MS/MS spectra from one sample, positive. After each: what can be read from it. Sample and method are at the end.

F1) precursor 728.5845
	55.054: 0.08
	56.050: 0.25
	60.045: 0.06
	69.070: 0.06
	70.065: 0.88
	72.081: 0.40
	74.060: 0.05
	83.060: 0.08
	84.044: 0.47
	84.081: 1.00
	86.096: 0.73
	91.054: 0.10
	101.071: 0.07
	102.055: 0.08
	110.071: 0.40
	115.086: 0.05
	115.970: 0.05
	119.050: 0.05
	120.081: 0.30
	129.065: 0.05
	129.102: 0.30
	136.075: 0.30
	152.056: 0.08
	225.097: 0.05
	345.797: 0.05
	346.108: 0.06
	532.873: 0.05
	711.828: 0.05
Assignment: By mass alone: 136.075 C8H10NO+, 129.102 C6H13N2O+, 120.081 C8H10N+, 115.086 C5H11N2O+, 110.071 C5H8N3+, 102.055 C4H8NO2+, 91.054 C7H7+, 86.096 C5H12N+, 84.081 C5H10N+, 84.044 C4H6NO+, 83.060 C4H7N2+, 74.060 C3H8NO+, 72.081 C4H10N+, 70.065 C4H8N+, 69.070 C5H9+, 60.045 C2H6NO+, 56.050 C3H6N+, 55.054 C4H7+. Observed at 6.1 min.

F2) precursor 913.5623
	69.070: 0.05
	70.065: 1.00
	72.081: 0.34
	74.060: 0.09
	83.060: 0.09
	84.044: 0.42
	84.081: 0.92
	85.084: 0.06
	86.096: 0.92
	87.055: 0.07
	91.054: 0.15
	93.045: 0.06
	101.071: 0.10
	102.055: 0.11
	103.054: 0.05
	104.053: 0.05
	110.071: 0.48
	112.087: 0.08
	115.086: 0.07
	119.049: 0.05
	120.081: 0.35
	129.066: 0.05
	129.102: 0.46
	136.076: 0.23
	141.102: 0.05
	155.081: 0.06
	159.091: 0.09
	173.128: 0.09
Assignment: By mass alone: 159.091 C10H11N2+, 155.081 C7H11N2O2+, 136.076 C8H10NO+, 129.102 C6H13N2O+, 129.066 C5H9N2O2+, 120.081 C8H10N+, 115.086 C5H11N2O+, 112.087 C5H10N3+, 110.071 C5H8N3+, 103.054 C8H7+, 102.055 C4H8NO2+, 101.071 C4H9N2O+, 93.045 C5H5N2+, 91.054 C7H7+, 87.055 C3H7N2O+, 86.096 C5H12N+, 84.081 C5H10N+, 84.044 C4H6NO+, 83.060 C4H7N2+, 74.060 C3H8NO+, 72.081 C4H10N+, 70.065 C4H8N+. Observed at 6.0 min.

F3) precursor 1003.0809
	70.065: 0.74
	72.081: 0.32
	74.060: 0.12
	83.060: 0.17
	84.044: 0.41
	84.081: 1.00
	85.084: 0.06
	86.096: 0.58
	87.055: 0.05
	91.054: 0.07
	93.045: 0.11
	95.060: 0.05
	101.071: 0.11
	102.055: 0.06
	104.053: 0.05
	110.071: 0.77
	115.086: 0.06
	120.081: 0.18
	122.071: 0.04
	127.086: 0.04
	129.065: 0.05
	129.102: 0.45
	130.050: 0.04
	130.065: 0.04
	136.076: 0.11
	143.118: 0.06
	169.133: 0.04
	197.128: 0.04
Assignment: By mass alone: 143.118 C7H15N2O+, 136.076 C8H10NO+, 129.102 C6H13N2O+, 120.081 C8H10N+, 115.086 C5H11N2O+, 110.071 C5H8N3+, 102.055 C4H8NO2+, 101.071 C4H9N2O+, 95.060 C5H7N2+, 93.045 C5H5N2+, 91.054 C7H7+, 86.096 C5H12N+, 84.081 C5H10N+, 84.044 C4H6NO+, 83.060 C4H7N2+, 74.060 C3H8NO+, 72.081 C4H10N+, 70.065 C4H8N+. Observed at 6.1 min.

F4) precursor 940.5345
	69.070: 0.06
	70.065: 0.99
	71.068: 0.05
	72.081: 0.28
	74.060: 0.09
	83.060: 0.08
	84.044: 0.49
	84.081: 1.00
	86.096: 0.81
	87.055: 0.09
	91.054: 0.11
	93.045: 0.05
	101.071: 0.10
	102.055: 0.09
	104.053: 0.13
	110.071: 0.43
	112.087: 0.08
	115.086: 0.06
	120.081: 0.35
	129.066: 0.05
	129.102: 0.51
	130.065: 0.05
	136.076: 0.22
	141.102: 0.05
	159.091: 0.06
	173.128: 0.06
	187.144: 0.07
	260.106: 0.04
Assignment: By mass alone: 173.128 C8H17N2O2+, 159.091 C10H11N2+, 136.076 C8H10NO+, 130.065 C9H8N+, 129.102 C6H13N2O+, 129.066 C5H9N2O2+, 120.081 C8H10N+, 115.086 C5H11N2O+, 112.087 C5H10N3+, 110.071 C5H8N3+, 102.055 C4H8NO2+, 101.071 C4H9N2O+, 91.054 C7H7+, 87.055 C3H7N2O+, 86.096 C5H12N+, 84.081 C5H10N+, 84.044 C4H6NO+, 83.060 C4H7N2+, 74.060 C3H8NO+, 72.081 C4H10N+, 70.065 C4H8N+, 69.070 C5H9+. Observed at 6.0 min.

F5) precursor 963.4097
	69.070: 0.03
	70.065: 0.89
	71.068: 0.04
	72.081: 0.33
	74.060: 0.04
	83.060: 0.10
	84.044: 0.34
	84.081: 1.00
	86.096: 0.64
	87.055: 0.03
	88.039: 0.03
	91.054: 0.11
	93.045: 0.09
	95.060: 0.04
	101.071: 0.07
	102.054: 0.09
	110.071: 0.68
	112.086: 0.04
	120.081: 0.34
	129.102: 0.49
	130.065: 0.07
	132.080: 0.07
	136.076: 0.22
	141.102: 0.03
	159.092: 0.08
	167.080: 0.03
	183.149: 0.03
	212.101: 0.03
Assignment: By mass alone: 159.092 C10H11N2+, 136.076 C8H10NO+, 132.080 C9H10N+, 130.065 C9H8N+, 129.102 C6H13N2O+, 120.081 C8H10N+, 110.071 C5H8N3+, 102.054 C4H8NO2+, 101.071 C4H9N2O+, 93.045 C5H5N2+, 91.054 C7H7+, 86.096 C5H12N+, 84.081 C5H10N+, 84.044 C4H6NO+, 83.060 C4H7N2+, 72.081 C4H10N+, 70.065 C4H8N+. Observed at 6.2 min.

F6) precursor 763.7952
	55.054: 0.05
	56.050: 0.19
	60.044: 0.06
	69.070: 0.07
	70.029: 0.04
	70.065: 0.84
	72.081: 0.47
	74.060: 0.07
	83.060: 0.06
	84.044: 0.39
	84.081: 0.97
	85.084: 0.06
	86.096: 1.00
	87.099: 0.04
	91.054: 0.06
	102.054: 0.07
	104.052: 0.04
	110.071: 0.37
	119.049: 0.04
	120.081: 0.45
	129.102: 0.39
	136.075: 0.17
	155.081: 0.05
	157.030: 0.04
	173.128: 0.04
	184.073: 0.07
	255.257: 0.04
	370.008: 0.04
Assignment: By mass alone: 136.075 C8H10NO+, 129.102 C6H13N2O+, 120.081 C8H10N+, 110.071 C5H8N3+, 102.054 C4H8NO2+, 91.054 C7H7+, 86.096 C5H12N+, 84.081 C5H10N+, 84.044 C4H6NO+, 83.060 C4H7N2+, 74.060 C3H8NO+, 72.081 C4H10N+, 70.065 C4H8N+, 69.070 C5H9+, 60.044 C2H6NO+, 56.050 C3H6N+. Observed at 6.0 min.

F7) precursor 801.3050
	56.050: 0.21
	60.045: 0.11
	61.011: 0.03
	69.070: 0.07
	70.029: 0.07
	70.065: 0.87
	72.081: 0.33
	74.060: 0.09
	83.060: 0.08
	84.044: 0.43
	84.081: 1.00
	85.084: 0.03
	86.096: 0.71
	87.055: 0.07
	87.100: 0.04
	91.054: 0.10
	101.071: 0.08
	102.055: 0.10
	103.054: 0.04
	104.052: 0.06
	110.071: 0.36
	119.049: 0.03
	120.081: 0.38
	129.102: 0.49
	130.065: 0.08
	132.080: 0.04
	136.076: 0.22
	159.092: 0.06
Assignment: By mass alone: 159.092 C10H11N2+, 136.076 C8H10NO+, 130.065 C9H8N+, 129.102 C6H13N2O+, 120.081 C8H10N+, 110.071 C5H8N3+, 102.055 C4H8NO2+, 101.071 C4H9N2O+, 91.054 C7H7+, 87.055 C3H7N2O+, 86.096 C5H12N+, 84.081 C5H10N+, 84.044 C4H6NO+, 83.060 C4H7N2+, 74.060 C3H8NO+, 72.081 C4H10N+, 70.065 C4H8N+, 70.029 C3H4NO+, 69.070 C5H9+, 60.045 C2H6NO+, 56.050 C3H6N+. Observed at 6.1 min.

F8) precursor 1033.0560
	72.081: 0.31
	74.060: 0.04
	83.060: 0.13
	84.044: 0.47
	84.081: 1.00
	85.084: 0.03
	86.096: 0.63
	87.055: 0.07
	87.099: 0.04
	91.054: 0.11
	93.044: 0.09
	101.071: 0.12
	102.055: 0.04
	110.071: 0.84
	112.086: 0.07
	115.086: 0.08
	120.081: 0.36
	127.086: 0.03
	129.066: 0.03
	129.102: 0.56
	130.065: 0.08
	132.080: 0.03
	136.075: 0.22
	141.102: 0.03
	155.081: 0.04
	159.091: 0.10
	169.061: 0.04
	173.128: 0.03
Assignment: By mass alone: 159.091 C10H11N2+, 136.075 C8H10NO+, 130.065 C9H8N+, 129.102 C6H13N2O+, 120.081 C8H10N+, 115.086 C5H11N2O+, 112.086 C5H10N3+, 110.071 C5H8N3+, 101.071 C4H9N2O+, 93.044 C5H5N2+, 91.054 C7H7+, 87.055 C3H7N2O+, 86.096 C5H12N+, 84.081 C5H10N+, 84.044 C4H6NO+, 83.060 C4H7N2+, 72.081 C4H10N+. Observed at 6.2 min.

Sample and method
Organism or sample type: Mus musculus
Instrument: Q Exactive
Sample metadata: time: 89 days post infection; health: healthy; method: C8 reverse phase, positive mode, Q Exactive ddMS2; setting: ileum; material: small intestine tissue; treatment: uninfected control; distance from anus: 10 cm
Project: Mice GIMap Small-Intestine Positive
